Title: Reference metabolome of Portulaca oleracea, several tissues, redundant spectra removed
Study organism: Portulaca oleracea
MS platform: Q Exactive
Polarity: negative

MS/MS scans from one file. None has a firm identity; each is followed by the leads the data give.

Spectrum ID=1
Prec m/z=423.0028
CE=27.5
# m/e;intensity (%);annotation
59.0125;10;
269.9802;9;
285.0041;10;
297.9754;38;
312.9990;63;
314.0021;6;
328.0223;65;
329.0259;5;
343.0457;100;C17H11O8- (SO3 lost)
344.0493;11;
-> [M-H]- of C17H12O11S; best candidate, uncertain: COc1cc2c(=O)oc3c(OC)c(OS(=O)(=O)O)cc4c(=O)oc(c1OC)c2c34. Class: Tannins. (p = 0.56).
Chance of each structure for C17H12O11S [M-H]-: COc1cc2c(=O)oc3c(OC)c(OS(=O)(=O)O)cc4c(=O)oc(c1OC)c2c34: 0.56; something else: 0.44

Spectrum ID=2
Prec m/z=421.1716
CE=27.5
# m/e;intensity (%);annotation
59.0125;19;
137.0962;7;
155.1069;76;
156.1104;3;
171.1018;19;
199.0970;29;C10H15O4-
217.1077;71;C10H17O5-
259.1186;100;C12H19O6-
260.1219;6;
421.1711;9;precursor
-> Ion formula probably C18H29O11-. (p = 0.55)

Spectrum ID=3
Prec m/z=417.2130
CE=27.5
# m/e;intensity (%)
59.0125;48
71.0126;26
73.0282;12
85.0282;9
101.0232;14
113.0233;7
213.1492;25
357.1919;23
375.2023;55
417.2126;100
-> Precursor loses C2H2O to 375.2023, C2H4O2 to 357.1919. Formula: undetermined. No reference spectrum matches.

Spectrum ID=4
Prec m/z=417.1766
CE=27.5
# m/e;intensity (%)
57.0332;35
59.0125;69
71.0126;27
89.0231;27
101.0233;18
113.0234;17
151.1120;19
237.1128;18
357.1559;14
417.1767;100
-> Precursor loses C2H4O2 to 357.1559, C6H12O6 to 237.1128. Formula: undetermined. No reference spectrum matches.

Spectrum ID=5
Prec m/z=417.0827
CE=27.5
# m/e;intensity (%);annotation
59.0125;3;
227.0345;58;C13H7O4-
228.0387;5;
255.0298;79;
256.0352;13;
284.0326;94;C15H8O6-•
285.0392;26;
417.0826;100;precursor
-> Likely Juglanin, O=c1c(OC2OC(CO)C(O)C2O)c(-c2ccc(O)cc2)oc2cc(O)cc(O)c12 or a close isomer (C20H18O10, [M-H]-). Class: Flavonoids. (p = 0.85).
Chance of each structure for C20H18O10 [M-H]-: Juglanin, O=c1c(OC2OC(CO)C(O)C2O)c(-c2ccc(O)cc2)oc2cc(O)cc(O)c12: 0.20; Kaempferol-3-O-arabinoside, O=c1c(OC2OCC(O)C(O)C2O)c(-c2ccc(O)cc2)oc2cc(O)cc(O)c12: 0.14; something else: 0.66

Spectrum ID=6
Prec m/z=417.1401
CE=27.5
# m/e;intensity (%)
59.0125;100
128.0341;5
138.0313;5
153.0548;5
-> Tentative formulas, best first: C20H22FN4O3S- 0.88. Top candidate: [M-H]- of C20H23FN4O3S. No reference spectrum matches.

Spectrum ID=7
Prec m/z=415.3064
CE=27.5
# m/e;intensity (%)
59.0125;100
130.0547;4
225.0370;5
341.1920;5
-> Likely formula C23H44O6 ([M-H]-, ion C23H43O6-).

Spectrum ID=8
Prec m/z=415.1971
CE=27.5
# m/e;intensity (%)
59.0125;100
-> Likely formula C20H32O9 ([M-H]-, ion C20H31O9-).

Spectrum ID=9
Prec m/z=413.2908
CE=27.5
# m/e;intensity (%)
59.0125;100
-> Likely formula C23H42O6 ([M-H]-, ion C23H41O6-).

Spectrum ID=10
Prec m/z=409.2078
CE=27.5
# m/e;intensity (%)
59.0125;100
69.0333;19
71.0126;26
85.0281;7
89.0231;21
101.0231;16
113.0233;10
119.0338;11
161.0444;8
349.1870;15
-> Ion formula probably C18H33O10-. The call may need more than this one scan.

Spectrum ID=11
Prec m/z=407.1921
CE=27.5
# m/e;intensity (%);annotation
59.0125;76;
71.0126;19;
73.0283;8;
85.0281;12;
101.0233;23;
171.1023;9;C9H15O3-
347.1709;43;C16H27O8- (C2H4O2 lost)
365.1812;92;C16H29O9- (C2H2O lost)
366.1863;8;
407.1923;100;precursor
-> Ion formula probably C18H31O10-. The call may need more than this one scan. (p = 0.59)

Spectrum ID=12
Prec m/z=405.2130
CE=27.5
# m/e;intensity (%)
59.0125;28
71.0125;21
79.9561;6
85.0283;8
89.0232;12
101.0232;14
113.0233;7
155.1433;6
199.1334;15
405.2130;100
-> Likely formula C19H34O9 ([M-H]-, ion C19H33O9-).

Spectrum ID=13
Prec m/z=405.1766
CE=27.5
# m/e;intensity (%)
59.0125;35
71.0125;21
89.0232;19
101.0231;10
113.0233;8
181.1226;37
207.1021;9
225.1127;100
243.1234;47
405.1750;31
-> Precursor loses C6H10O5 to 243.1234, C6H12O6 to 225.1127. Formula: undetermined. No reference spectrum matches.

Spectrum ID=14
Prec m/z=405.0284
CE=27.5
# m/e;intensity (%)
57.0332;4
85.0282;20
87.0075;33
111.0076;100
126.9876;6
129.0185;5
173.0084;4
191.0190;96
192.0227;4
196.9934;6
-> Tentative formulas, best first: C17H8F3N4O3S- 0.38. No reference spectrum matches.

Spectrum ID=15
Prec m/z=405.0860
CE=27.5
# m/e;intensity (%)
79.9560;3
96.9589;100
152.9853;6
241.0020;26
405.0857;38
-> Likely formula C16H22O10S ([M-H]-, ion C16H21O10S-).

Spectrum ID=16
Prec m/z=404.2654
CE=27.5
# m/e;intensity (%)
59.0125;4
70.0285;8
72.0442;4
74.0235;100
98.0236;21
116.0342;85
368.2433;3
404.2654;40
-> Likely formula C20H39NO7 ([M-H]-, ion C20H38NO7-).

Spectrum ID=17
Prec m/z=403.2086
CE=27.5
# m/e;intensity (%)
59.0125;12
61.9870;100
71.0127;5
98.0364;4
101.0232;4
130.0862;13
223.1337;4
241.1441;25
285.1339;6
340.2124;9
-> Ion formula probably C18H31N2O8-.

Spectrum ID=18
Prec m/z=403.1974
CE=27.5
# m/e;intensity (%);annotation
59.0125;37;
71.0125;22;
73.0281;5;
85.0282;7;
101.0233;9;
199.1333;31;C11H19O3-
343.1761;27;C17H27O7- (C2H4O2 lost)
361.1868;61;C17H29O8- (C2H2O lost)
362.1902;8;
403.1971;100;precursor
-> Ion formula probably C19H31O9-. The call may need more than this one scan. (p = 0.73)

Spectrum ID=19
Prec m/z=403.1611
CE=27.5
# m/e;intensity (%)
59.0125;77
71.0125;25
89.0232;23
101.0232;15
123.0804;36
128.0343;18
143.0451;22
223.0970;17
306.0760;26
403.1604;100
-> Likely formula C18H28O10 ([M-H]-, ion C18H27O10-).

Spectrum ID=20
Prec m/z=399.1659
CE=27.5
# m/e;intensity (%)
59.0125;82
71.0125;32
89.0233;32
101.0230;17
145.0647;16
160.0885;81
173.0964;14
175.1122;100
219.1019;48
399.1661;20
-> Precursor loses C6H12O6 to 219.1019. Low-mass fragments fit 160.0885 C9H10N3-. Formula: undetermined. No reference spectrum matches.

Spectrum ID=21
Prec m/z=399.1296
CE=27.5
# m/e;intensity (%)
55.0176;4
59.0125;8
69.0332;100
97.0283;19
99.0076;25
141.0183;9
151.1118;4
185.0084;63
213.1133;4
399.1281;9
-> Ion formula probably C18H23O10-.

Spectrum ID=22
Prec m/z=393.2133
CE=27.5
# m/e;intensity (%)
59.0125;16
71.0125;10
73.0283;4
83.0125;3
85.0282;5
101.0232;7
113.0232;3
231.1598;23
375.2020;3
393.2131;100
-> Precursor loses C6H10O5 to 231.1598. Tentative formulas, best first: C19H29N4O5- 0.45. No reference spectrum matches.

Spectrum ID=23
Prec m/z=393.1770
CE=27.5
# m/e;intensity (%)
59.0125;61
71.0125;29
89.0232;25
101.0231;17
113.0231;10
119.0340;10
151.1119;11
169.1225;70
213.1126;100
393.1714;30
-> Ion formula probably C17H29O10-.

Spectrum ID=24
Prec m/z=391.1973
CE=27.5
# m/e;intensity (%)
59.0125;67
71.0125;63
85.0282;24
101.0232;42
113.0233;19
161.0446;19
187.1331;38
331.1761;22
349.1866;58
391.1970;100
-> Ion formula probably C18H31O9-. The call may need more than this one scan.

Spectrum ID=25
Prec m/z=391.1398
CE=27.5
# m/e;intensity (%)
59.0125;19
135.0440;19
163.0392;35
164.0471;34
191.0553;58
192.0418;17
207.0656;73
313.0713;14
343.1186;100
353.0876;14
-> Formula: undetermined. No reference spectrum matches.

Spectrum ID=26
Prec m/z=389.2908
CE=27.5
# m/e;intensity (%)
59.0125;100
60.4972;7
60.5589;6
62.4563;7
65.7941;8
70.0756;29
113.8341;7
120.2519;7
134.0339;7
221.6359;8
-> Likely formula C21H42O6 ([M-H]-, ion C21H41O6-).

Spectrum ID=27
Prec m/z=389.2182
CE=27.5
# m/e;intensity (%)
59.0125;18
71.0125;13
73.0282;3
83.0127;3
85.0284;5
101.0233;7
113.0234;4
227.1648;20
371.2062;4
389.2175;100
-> Precursor loses C6H10O5 to 227.1648. Tentative formulas, best first: C20H29N4O4- 0.38. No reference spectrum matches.

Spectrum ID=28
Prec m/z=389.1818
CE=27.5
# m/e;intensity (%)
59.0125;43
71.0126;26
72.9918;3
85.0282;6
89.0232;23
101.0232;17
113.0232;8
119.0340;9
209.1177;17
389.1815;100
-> Precursor loses C6H12O6 to 209.1177. Formula: undetermined. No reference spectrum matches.

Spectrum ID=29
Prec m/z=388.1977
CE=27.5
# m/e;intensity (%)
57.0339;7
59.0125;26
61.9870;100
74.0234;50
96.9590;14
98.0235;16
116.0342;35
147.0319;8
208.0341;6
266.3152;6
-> Ion formula probably C18H30NO8-.

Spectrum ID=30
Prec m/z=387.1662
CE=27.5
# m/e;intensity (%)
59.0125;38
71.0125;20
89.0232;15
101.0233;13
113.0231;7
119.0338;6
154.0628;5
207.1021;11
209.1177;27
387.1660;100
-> Ion formula probably C18H27O9-. The call may need more than this one scan.

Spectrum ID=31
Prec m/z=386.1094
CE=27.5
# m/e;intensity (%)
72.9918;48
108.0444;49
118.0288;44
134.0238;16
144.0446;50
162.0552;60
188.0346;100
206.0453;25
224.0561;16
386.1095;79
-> Precursor loses C6H10O5 to 224.0561, C6H12O6 to 206.0453. Formula: undetermined. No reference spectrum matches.

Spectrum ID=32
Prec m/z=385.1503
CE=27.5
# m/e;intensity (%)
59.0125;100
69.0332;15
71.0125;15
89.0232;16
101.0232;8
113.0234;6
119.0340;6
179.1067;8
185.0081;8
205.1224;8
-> Ion formula probably C18H25O9-. The call may need more than this one scan.

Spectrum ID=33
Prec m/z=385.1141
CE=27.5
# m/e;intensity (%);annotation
59.0125;52;
149.0236;50;
164.0470;50;
175.0029;35;
190.0265;94;C10H6O4-•
205.0499;79;C11H9O4-
223.0610;57;C11H11O5-
232.0373;33;C12H8O5-•
247.0611;100;C13H11O5-
385.1154;45;precursor
-> Ion formula probably C17H21O10-. The call may need more than this one scan. (p = 0.60)

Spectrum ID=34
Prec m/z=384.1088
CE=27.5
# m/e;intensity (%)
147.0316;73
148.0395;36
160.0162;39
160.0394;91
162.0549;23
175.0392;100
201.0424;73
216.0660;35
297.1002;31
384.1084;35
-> Composition C20H18NO7-; not identified further.
